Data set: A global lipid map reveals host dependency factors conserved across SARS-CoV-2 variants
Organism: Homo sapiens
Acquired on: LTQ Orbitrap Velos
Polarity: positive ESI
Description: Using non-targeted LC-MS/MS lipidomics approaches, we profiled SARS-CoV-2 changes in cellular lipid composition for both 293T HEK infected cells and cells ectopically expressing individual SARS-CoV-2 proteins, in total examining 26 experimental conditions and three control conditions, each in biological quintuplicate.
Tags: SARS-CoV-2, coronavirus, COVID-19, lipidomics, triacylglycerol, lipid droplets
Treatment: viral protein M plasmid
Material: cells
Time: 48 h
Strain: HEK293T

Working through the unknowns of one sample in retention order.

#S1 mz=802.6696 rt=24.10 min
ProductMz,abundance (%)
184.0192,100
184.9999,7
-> Composition C46H93NO7P+; not identified further. This scan alone may not settle the call. Some main peaks are unassigned, so the spectrum may be mixed.

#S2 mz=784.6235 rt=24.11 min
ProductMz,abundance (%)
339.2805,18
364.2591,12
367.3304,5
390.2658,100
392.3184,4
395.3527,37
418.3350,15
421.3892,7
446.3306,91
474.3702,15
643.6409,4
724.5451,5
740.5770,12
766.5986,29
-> Ion formula probably C45H87NO7P+. Class: Glycerophospholipids. This scan alone may not settle the call.
Peaks:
- 643.6409 C44H83O2+
- 474.3702 C26H53NO4P+
- 395.3527 C25H47O3+
- 390.2658 C23H36NO4+

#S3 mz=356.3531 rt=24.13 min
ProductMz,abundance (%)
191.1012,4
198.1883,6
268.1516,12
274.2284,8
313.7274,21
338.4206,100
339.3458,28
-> Composition C22H46NO2+; not identified further. Some main peaks are unassigned, so the spectrum may be mixed.

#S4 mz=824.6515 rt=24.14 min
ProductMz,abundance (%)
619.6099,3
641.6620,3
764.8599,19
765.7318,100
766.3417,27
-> Ion formula probably C46H92NNaO7P+. Another ion of the same compound would help confirm this. Some main peaks are unassigned, so the spectrum may be mixed.

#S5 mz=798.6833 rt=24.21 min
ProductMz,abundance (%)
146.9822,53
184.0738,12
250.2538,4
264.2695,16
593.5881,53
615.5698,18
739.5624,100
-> Ion formula probably C47H92NO8+. This scan alone may not settle the call.

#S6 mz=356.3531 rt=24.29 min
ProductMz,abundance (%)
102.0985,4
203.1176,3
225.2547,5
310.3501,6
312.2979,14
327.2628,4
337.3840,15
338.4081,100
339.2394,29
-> Ion formula probably C22H46NO2+. Some main peaks are unassigned, so the spectrum may be mixed.

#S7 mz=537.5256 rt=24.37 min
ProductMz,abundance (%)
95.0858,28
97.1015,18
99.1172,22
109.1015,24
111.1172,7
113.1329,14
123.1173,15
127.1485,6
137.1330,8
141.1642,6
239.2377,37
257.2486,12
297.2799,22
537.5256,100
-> Candidate ion formulas, none certain: C35H69O3+ (100% of fragment height). The first would be C35H68O3 as [M+H]+. Assuming C35H69O3+: fragments: 297.2799 C19H37O2+, 257.2486 C16H33O2+, 239.2377 C16H31O+, 141.1642 C10H21+, 137.1330 C10H17+, 127.1485 C9H19+, 123.1173 C9H15+, 113.1329 C8H17+, 111.1172 C8H15+, 109.1015 C8H13+, 99.1172 C7H15+, 97.1015 C7H13+, 95.0858 C7H11+. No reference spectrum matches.

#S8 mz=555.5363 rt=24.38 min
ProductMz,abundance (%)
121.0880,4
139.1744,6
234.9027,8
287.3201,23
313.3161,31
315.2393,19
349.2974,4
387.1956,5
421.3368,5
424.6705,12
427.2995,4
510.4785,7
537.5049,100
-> Ion formula probably C35H71O4+. Another ion of the same compound would help confirm this. Some main peaks are unassigned, so the spectrum may be mixed.

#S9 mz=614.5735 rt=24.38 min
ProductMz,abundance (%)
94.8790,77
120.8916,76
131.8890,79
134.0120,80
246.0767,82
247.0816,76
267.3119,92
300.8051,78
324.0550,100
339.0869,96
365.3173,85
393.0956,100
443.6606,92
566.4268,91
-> Ion formula probably C37H76NO5+. This scan alone may not settle the call.

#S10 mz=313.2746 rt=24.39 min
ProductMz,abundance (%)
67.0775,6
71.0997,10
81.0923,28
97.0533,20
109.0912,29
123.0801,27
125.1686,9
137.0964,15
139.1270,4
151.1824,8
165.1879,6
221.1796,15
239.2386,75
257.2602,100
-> Ion formula probably C19H37O3+. This scan alone may not settle the call. Some main peaks are unassigned, so the spectrum may be mixed.

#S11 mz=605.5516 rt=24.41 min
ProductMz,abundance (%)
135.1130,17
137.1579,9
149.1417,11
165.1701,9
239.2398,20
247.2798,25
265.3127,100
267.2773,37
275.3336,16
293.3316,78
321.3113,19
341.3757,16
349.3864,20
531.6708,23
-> Ion formula probably C39H73O4+. Some main peaks are unassigned, so the spectrum may be mixed.

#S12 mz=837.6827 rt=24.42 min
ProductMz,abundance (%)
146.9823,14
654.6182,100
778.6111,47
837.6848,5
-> Likely the lipid SM 42:1;O2 (C47H95N2O6P, [M+Na]+).
Peaks:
- 837.6848 C47H95N2NaO6P+ (precursor)
- 778.6111 C44H86NNaO6P+ loss of C3H9N
- 146.9823 C2H5NaO4P+

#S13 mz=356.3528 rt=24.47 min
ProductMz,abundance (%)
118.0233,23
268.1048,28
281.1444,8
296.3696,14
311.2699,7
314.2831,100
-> Composition C22H46NO2+; not identified further. Some main peaks are unassigned, so the spectrum may be mixed.

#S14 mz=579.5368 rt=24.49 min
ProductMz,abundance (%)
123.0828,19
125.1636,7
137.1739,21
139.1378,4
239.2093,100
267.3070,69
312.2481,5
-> Composition C37H71O4+; not identified further. This scan alone may not settle the call.

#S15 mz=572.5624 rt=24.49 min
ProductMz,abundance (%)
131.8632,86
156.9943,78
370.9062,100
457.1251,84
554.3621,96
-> Ion formula probably C35H74NO4+. This scan alone may not settle the call.

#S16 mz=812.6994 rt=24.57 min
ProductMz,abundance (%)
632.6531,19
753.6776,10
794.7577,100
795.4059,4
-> Ion formula probably C48H94NO8+. Some main peaks are unassigned, so the spectrum may be mixed.

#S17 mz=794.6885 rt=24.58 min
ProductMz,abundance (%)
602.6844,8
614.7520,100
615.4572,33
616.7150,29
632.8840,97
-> Composition C48H92NO7+; not identified further. This scan alone may not settle the call. Some main peaks are unassigned, so the spectrum may be mixed.

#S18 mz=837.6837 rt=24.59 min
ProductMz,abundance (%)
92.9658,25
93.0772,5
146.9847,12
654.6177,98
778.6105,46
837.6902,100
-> Likely the lipid SM 42:1;O2 (C47H95N2O6P, [M+Na]+).
Peaks:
- 837.6902 C47H95N2NaO6P+ (precursor)
- 778.6105 C44H86NNaO6P+ loss of C3H9N
- 146.9847 C4H4O4P+

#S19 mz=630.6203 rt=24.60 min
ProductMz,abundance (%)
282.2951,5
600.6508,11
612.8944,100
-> Composition C42H80NO2+; not identified further. This scan alone may not settle the call. Some main peaks are unassigned, so the spectrum may be mixed.

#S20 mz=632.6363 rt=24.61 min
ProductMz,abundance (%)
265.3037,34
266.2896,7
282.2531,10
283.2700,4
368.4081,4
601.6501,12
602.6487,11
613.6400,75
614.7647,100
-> Ion formula probably C42H82NO2+. This scan alone may not settle the call. Some main peaks are unassigned, so the spectrum may be mixed.

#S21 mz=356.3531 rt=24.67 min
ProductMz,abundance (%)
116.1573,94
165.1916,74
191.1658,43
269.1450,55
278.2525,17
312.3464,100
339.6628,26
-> Composition C22H46NO2+; not identified further. Some main peaks are unassigned, so the spectrum may be mixed.

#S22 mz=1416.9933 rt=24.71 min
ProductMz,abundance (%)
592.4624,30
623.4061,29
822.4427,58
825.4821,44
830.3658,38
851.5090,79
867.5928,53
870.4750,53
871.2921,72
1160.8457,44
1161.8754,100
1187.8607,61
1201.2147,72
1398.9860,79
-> Ion formula probably C77H144NO17P2+.

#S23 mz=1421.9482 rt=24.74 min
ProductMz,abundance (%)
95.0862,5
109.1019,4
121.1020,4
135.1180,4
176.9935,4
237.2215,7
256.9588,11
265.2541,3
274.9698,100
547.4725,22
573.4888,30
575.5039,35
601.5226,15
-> A weak lead: CL 68:5, C77H140O17P2, [M+Na]+. Another ion of the same compound would help confirm this.
Peaks:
- 274.9698 C3H10NaO9P2+
- 256.9588 C3H8NaO8P2+
- 237.2215 C16H29O+
- 121.1020 C9H13+
- 95.0862 C7H11+

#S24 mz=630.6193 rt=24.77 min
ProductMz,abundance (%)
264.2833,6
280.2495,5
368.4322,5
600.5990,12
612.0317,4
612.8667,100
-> Likely inorganic or metal-containing ion.

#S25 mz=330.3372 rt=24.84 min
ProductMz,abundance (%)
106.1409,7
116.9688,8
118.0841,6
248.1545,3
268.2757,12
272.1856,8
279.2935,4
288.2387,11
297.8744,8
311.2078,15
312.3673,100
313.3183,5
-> Composition C20H44NO2+; not identified further. Some main peaks are unassigned, so the spectrum may be mixed.

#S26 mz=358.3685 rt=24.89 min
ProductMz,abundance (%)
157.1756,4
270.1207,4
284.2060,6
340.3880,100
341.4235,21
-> Ion formula probably C22H48NO2+. Some main peaks are unassigned, so the spectrum may be mixed.

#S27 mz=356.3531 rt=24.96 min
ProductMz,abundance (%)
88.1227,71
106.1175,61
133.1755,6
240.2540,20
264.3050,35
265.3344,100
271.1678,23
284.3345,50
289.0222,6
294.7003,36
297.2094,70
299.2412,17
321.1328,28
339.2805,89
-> Composition C22H46NO2+; not identified further. Some main peaks are unassigned, so the spectrum may be mixed.

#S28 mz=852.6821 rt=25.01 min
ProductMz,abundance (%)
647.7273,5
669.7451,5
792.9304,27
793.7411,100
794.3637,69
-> Ion formula probably C48H96NNaO7P+. This scan alone may not settle the call. Some main peaks are unassigned, so the spectrum may be mixed.

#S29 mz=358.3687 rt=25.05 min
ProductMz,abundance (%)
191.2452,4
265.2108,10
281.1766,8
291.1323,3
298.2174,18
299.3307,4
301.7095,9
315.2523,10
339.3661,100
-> Ion formula probably C22H48NO2+. Some main peaks are unassigned, so the spectrum may be mixed.
